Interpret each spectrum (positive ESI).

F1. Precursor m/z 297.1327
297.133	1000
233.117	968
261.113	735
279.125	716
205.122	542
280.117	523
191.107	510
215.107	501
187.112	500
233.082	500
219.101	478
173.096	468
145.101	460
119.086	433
Low-mass fragments fit 119.086 C9H11+. Retention 4.1 min.

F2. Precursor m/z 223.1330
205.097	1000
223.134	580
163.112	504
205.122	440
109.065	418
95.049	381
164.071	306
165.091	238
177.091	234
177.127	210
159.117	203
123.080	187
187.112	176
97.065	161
Low-mass fragments fit 163.112 C11H15O+, 123.080 C8H11O+, 109.065 C7H9O+, 97.065 C6H9O+, 95.049 C6H7O+. Retention 3.7 min.

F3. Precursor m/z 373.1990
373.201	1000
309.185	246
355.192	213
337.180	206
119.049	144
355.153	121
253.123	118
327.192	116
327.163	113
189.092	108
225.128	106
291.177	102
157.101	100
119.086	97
Low-mass fragments fit 119.086 C9H11+. Retention 6.0 min.

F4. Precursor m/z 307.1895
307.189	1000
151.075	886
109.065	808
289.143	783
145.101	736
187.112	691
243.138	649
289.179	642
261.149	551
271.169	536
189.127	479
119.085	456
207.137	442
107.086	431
Low-mass fragments fit 119.085 C9H11+, 109.065 C7H9O+, 107.086 C8H11+. Retention 6.7 min.

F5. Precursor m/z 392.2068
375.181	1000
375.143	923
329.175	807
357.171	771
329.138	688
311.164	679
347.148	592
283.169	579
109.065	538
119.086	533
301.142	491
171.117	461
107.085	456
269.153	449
Reads as calcium adduct ion (CaC15H37O7Na+). Estimated probability 0.56. Retention 6.1 min.

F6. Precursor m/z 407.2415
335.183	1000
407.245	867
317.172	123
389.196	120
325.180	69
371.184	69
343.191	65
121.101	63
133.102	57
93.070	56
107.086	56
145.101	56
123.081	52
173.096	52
Low-mass fragments fit 123.081 C8H11O+, 107.086 C8H11+, 93.070 C7H9+. Retention 7.6 min.

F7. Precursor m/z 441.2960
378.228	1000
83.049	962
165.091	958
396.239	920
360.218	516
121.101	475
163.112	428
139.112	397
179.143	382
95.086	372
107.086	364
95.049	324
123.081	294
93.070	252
Low-mass fragments fit 163.112 C11H15O+, 139.112 C9H15O+, 123.081 C8H11O+, 107.086 C8H11+, 95.086 C7H11+, 95.049 C6H7O+, 93.070 C7H9+, 83.049 C5H7O+. Retention 8.1 min.

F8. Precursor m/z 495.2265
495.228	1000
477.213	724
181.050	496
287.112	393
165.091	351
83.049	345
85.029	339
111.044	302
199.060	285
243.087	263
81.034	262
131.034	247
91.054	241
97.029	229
Low-mass fragments fit 131.034 C5H7O4+, 111.044 C6H7O2+, 97.029 C5H5O2+, 91.054 C7H7+, 85.029 C4H5O2+, 83.049 C5H7O+, 81.034 C5H5O+. Retention 0.9 min.

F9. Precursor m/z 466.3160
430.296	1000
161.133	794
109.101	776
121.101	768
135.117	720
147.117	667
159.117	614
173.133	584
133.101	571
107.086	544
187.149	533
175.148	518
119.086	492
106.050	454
Low-mass fragments fit 173.133 C13H17+, 161.133 C12H17+, 147.117 C11H15+, 135.117 C10H15+, 119.086 C9H11+, 109.101 C8H13+, 107.086 C8H11+, 106.050 C3H8NO3+. Retention 8.6 min.

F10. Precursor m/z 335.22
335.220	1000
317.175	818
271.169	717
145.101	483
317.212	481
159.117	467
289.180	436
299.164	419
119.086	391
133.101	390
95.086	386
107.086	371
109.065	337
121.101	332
Low-mass fragments fit 119.086 C9H11+, 109.065 C7H9O+, 107.086 C8H11+, 95.086 C7H11+. Retention 8.0 min.

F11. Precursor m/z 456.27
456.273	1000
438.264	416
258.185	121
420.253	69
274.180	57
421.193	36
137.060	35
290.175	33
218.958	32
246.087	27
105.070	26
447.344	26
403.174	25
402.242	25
Low-mass fragments fit 105.070 C8H9+. Retention 5.9 min.

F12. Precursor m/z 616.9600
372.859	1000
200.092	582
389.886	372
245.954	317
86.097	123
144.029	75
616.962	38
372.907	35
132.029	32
Low-mass fragments fit 144.029 C5H6NO4+, 86.097 C5H12N+. Retention 7.7 min.

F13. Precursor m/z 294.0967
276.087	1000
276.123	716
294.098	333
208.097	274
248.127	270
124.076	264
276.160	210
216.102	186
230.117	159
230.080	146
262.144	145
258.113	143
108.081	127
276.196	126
Low-mass fragments fit 124.076 C7H10NO+, 108.081 C7H10N+. Retention 3.7 min.

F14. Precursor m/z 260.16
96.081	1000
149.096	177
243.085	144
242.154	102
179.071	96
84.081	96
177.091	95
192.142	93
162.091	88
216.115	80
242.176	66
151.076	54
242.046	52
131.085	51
Low-mass fragments fit 149.096 C10H13O+, 96.081 C6H10N+, 84.081 C5H10N+. Retention 2.6 min.

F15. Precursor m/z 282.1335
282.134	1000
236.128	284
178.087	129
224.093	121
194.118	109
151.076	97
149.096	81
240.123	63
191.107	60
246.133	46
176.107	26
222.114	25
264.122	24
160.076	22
Low-mass fragments fit 151.076 C9H11O2+, 149.096 C10H13O+. Retention 0.7 min.

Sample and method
Source given for the study: environmental samples
Acquired on: Q Exactive
Study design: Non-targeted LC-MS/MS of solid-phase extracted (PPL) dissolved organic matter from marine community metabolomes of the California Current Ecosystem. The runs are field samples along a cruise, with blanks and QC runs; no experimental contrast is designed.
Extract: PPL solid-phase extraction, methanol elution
Latitude and longitude as deposited: 34.85 N, 121.50 W
Material: seawater dissolved organic matter
Method: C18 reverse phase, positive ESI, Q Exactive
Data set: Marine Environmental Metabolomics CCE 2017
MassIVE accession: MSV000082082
